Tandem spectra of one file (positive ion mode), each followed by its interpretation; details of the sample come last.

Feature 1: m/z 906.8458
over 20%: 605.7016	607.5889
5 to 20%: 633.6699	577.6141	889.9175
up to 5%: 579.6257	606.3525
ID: Ion formula probably C57H112NO6+. A better scan would help confirm this. Retention time: 1773 s.

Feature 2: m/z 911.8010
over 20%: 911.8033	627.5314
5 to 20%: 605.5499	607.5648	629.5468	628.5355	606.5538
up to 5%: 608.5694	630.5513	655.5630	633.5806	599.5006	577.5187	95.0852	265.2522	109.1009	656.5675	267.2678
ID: C57H108NaO6+; most likely C57H108O6 as [M+Na]+. No structure assigned. Class: Glycerolipids. Estimated probability 0.87. Retention time: 1773 s.
Annotated peaks: 911.8033 = precursor; 655.5630 = C41H76NaO4+; 633.5806 = C41H77O4+; 627.5314 = C39H72NaO4+; 607.5648 = C39H75O4+; 605.5499 = C39H73O4+; 599.5006 = C37H68NaO4+; 577.5187 = C37H69O4+; 267.2678 = C18H35O+; 265.2522 = C18H33O+; 109.1009 = C8H13+; 95.0852 = C7H11+

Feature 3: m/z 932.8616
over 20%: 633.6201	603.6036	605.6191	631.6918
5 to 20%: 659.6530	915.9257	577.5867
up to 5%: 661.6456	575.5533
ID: Ion formula probably C59H114NO6+. A better scan would help confirm this. Retention time: 1773 s.

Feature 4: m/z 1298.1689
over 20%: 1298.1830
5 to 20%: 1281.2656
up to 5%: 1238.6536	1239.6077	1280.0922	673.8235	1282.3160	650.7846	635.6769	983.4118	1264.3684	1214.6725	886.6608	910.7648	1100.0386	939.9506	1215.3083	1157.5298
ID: Ion formula probably C90H153O4+. This ion alone may not settle the call. Retention time: 1774 s.

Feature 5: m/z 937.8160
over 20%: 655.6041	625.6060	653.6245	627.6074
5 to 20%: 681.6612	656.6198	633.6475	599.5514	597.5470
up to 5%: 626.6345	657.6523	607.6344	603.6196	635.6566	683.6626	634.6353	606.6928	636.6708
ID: The ion is C59H110NaO6+. A better scan would help confirm this. Retention time: 1776 s.

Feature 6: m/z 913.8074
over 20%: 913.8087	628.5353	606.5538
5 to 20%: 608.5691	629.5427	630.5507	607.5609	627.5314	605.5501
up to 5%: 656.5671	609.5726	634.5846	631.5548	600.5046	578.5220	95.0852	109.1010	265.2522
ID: Ion formula probably C57H108NaO6+. The selected precursor is its M+2 isotope peak. Retention time: 1776 s.

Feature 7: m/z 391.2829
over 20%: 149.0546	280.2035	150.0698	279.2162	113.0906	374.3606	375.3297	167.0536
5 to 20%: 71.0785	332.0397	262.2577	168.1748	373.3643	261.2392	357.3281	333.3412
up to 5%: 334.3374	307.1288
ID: Ion formula probably C24H39O4+. Some main peaks are unassigned, so the spectrum may be mixed. Retention time: 1789 s.

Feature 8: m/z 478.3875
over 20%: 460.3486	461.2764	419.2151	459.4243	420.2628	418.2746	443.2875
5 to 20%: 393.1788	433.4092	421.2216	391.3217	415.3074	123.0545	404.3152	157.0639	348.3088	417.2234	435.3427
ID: Ion formula probably C29H52NO4+. A better scan would help confirm this. Retention time: 1791 s.

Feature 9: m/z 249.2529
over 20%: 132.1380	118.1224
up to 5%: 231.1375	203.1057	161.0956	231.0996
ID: Small ions: 132.1380 C7H18NO+, 118.1224 C6H16NO+. Retention time: 1805 s.

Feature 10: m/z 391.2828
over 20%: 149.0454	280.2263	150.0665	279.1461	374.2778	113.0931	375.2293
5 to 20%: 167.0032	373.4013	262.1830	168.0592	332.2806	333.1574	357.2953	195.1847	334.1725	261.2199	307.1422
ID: The ion is C24H39O4+. A better scan would help confirm this. Some main peaks are unassigned, so the spectrum may be mixed. Retention time: 1821 s.

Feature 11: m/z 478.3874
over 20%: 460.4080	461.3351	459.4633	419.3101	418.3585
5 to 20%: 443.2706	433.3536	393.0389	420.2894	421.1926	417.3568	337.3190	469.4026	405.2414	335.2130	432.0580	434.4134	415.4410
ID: The ion is C29H52NO4+. A better scan would help confirm this. Retention time: 1824 s.

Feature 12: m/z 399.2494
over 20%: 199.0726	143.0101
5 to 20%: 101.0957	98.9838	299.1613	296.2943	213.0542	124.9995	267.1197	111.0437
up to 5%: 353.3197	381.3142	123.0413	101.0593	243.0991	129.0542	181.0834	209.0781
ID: [M+H]+ of C18H39O7P; best candidate, uncertain: Tri(butoxyethyl)phosphate, CCCCOCCOP(=O)(OCCOCCCC)OCCOCCCC. Class: Organic phosphoric acids and derivatives. Estimated probability 0.54. Retention time: 1825 s.
Annotated peaks: 299.1613 = C12H28O6P+; 199.0726 = C6H16O5P+; 143.0101 = C2H8O5P+; 124.9995 = C2H6O4P+; 111.0437 = C6H7O2+; 101.0957 = C6H13O+; 98.9838 = H4O4P+
Chance of each structure for C18H39O7P [M+H]+: Tri(butoxyethyl)phosphate, CCCCOCCOP(=O)(OCCOCCCC)OCCOCCCC: 0.54; none of these: 0.46

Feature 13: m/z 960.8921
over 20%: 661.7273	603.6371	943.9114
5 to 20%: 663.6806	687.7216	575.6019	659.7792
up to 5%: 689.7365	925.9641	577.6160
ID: Ion formula probably C61H118NO6+. A better scan would help confirm this. Retention time: 1828 s.

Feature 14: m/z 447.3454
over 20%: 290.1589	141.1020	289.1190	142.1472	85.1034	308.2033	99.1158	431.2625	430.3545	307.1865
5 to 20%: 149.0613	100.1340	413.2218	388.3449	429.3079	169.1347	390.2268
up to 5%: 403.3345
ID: Ion formula probably C28H47O4+. Some main peaks are unassigned, so the spectrum may be mixed. Retention time: 1836 s.

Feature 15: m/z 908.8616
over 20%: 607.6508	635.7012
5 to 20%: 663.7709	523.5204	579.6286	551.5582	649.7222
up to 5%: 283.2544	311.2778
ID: Ion formula probably C57H114NO6+. Retention time: 1837 s.

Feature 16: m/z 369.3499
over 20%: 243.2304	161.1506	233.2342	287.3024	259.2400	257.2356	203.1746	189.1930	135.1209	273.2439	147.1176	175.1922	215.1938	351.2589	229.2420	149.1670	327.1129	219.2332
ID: Ion formula probably C27H45+. A better scan would help confirm this. Some main peaks are unassigned, so the spectrum may be mixed. Retention time: 1840 s.

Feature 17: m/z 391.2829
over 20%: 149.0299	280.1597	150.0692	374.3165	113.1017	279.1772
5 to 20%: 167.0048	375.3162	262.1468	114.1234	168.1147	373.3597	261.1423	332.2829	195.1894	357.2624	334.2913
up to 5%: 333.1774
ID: Ion formula probably C24H39O4+. A better scan would help confirm this. Some main peaks are unassigned, so the spectrum may be mixed. Retention time: 1849 s.

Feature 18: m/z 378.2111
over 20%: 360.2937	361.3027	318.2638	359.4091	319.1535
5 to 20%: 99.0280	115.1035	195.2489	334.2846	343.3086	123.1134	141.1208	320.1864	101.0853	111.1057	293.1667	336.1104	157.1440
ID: Ion formula probably C17H32NO8+. A better scan would help confirm this. Retention time: 1856 s.

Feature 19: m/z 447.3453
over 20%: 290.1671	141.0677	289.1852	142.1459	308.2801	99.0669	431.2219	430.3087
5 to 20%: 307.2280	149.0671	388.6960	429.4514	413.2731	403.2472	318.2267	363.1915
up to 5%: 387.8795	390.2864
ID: Ion formula probably C28H47O4+. Some main peaks are unassigned, so the spectrum may be mixed. Retention time: 1860 s.

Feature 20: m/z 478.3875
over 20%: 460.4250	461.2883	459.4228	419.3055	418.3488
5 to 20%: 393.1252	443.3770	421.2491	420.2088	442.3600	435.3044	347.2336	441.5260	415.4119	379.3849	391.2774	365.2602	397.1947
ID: Ion formula probably C29H52NO4+. A better scan would help confirm this. Retention time: 1864 s.

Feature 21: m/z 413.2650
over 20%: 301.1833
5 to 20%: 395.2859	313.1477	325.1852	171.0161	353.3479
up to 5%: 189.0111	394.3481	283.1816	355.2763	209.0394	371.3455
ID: Ion formula probably C24H38NaO4+. A better scan would help confirm this. Retention time: 1873 s.

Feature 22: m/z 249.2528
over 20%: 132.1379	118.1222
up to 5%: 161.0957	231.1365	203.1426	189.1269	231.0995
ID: Small ions: 132.1379 C7H18NO+, 118.1222 C6H16NO+. Retention time: 1876 s.

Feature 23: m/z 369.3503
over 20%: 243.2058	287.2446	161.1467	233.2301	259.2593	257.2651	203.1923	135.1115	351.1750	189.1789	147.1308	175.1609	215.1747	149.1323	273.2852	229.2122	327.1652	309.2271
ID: Ion formula probably C27H45+. A better scan would help confirm this. Some main peaks are unassigned, so the spectrum may be mixed. Retention time: 1884 s.

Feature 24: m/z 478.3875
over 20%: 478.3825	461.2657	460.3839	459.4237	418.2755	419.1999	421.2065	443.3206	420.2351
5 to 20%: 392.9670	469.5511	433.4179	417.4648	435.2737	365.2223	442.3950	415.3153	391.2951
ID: Ion formula probably C29H52NO4+. A better scan would help confirm this. Retention time: 1891 s.

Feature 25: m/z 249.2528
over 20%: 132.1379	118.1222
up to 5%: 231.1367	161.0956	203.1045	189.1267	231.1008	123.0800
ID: Small ions: 132.1379 C7H18NO+, 118.1222 C6H16NO+. Retention time: 1900 s.

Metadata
Instrument: LTQ Velos ETD
Run type: pooled QC
Method: LC-MS/MS lipidomics positive mode
Title: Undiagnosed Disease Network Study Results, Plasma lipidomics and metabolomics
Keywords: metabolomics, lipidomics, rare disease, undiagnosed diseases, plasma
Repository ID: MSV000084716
